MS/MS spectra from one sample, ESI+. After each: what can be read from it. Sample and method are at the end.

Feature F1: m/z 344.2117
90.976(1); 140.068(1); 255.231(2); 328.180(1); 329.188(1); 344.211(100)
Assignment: Tentative composition C23H26N3+. tR 725 s.

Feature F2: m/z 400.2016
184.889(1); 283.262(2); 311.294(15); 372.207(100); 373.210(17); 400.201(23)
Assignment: Mass differences fit CO to 372.207. Ranked ion formulas (unconfirmed): C25H26N3O2+ 0.27. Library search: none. tR 725 s.

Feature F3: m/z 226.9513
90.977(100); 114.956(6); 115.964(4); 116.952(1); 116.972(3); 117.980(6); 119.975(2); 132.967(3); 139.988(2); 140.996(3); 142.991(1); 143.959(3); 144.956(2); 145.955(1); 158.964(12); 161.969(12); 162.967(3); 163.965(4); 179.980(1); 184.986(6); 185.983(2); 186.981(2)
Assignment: Likely inorganic or metal-containing ion. Confidence 0.80. tR 725 s.

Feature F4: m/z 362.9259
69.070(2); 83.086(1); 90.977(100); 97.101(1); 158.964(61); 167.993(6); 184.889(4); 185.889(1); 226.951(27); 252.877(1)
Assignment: Likely inorganic or metal-containing ion. Confidence 0.80. tR 725 s.

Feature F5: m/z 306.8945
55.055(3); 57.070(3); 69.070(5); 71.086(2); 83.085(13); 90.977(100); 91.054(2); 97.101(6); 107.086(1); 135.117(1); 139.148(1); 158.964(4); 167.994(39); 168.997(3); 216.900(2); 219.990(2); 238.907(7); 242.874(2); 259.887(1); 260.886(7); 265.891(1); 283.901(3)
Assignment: Likely inorganic or metal-containing ion. A better scan would help confirm this. Confidence 0.78. tR 726 s.

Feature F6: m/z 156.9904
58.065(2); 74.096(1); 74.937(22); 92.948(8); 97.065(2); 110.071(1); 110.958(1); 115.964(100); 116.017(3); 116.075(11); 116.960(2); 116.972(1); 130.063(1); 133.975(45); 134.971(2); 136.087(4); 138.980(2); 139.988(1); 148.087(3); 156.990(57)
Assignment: Reads as nickel adduct ion (NiC4H7N2O+). Confidence 0.62. tR 726 s.

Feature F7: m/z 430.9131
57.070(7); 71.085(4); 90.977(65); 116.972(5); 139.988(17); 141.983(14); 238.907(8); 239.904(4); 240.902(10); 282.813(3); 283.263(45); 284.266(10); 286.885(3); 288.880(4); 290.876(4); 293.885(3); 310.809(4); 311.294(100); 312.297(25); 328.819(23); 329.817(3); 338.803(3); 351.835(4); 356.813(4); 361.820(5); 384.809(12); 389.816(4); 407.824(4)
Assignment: Likely inorganic or metal-containing ion. Confidence 0.80. tR 726 s.

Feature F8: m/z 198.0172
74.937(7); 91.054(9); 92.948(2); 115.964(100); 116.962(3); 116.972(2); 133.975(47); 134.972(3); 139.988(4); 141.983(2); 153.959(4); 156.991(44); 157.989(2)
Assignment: Likely inorganic or metal-containing ion. Confidence 0.80. tR 726 s.

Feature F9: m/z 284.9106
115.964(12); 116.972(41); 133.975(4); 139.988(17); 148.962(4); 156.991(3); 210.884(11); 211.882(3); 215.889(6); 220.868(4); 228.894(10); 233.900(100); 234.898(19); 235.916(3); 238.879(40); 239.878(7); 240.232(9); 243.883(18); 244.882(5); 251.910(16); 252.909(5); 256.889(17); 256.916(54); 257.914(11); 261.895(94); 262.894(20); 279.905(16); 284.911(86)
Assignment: Likely inorganic or metal-containing ion. Confidence 0.80. tR 726 s.

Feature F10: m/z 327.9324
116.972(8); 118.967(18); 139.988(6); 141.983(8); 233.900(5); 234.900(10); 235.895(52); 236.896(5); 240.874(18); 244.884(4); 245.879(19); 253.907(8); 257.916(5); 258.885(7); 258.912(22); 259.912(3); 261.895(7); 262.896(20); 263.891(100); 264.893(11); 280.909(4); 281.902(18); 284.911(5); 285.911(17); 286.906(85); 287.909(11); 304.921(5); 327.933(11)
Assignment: Likely inorganic or metal-containing ion. Confidence 0.80. tR 727 s.

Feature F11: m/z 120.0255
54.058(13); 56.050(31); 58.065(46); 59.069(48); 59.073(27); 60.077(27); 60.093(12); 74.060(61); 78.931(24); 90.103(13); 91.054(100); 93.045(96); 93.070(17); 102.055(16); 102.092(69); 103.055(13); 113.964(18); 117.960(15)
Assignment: Formula: undetermined. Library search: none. tR 727 s.

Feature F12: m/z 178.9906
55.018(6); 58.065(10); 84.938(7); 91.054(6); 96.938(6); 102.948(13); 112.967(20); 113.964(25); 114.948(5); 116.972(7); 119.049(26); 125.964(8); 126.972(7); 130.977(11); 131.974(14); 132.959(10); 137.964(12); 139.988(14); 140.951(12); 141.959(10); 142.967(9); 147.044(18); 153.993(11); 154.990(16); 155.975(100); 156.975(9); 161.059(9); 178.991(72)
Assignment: Likely inorganic or metal-containing ion. Confidence 0.80. tR 727 s.

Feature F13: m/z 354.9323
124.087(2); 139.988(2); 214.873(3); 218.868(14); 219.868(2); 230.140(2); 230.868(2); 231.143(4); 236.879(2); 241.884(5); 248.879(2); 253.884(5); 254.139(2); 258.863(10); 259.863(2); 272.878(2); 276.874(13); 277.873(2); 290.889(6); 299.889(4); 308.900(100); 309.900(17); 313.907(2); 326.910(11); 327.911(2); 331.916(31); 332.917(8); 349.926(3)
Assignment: Likely inorganic or metal-containing ion. Confidence 0.80. tR 728 s.

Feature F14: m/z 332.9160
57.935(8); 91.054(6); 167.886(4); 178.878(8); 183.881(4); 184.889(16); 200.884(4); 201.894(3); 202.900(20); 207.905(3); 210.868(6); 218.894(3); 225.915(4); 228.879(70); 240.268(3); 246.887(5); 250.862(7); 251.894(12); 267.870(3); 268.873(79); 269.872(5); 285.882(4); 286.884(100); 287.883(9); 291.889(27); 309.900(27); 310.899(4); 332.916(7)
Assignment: Likely inorganic or metal-containing ion. Confidence 0.80. tR 728 s.

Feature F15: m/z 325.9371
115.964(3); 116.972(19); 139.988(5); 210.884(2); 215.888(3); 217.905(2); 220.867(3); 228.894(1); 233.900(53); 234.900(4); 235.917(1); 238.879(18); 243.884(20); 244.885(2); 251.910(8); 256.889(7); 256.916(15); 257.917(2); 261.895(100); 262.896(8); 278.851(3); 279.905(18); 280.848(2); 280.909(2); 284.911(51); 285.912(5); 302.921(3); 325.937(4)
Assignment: Likely inorganic or metal-containing ion. Confidence 0.80. tR 728 s.

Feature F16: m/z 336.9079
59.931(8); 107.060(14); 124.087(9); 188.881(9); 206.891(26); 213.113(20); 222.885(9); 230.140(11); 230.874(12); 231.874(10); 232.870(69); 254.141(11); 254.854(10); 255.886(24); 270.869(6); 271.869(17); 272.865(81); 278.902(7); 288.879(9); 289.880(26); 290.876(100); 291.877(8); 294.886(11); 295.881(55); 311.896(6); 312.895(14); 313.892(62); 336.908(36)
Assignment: Likely inorganic or metal-containing ion. Confidence 0.80. tR 728 s.

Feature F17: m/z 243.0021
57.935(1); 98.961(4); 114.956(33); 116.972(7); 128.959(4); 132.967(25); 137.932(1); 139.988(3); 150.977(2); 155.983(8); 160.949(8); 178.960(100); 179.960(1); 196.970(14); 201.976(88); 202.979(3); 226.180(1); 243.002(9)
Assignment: Likely inorganic or metal-containing ion. Confidence 0.80. tR 729 s.

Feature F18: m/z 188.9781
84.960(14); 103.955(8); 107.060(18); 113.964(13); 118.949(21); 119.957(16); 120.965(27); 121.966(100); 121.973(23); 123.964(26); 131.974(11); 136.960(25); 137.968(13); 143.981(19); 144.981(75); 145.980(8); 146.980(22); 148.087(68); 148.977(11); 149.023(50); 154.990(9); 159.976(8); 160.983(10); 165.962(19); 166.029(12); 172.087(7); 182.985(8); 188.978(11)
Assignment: Likely inorganic or metal-containing ion. Confidence 0.80. tR 730 s.

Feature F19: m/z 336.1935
84.960(1); 107.060(3) (C6H7N2+); 124.087(3) (C6H10N3+); 147.092(1) (C9H11N2+); 148.087(1) (C8H10N3+); 172.087(1) (C10H10N3+); 189.114(1) (C10H13N4+); 213.113(5) (C12H13N4+); 230.140(2) (C12H16N5+); 232.870(1); 248.852(1); 253.882(1); 254.139(2) (C14H16N5+ (C4H6N2 lost)); 255.135(1) (C13H15N6+ (C5H7N lost)); 272.866(1); 289.880(1); 290.877(1); 295.166(1) (C16H19N6+ (C2H3N lost)); 313.892(1); 336.193(100) (C18H22N7+ (precursor))
Assignment: Ion C18H22N7+, likely [M+H]+ of C18H21N7; structure open. Confidence 0.90. tR 730 s.

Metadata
Source given for the study: built environment
Acquired on: Q Exactive
Surface location: floor_office
Extract: 50% ethanol
Method: C18 positive ESI Q Exactive Plus
Material: linoleum surface swab
Setting: research building
Study: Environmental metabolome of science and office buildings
Tags: built environment
Repository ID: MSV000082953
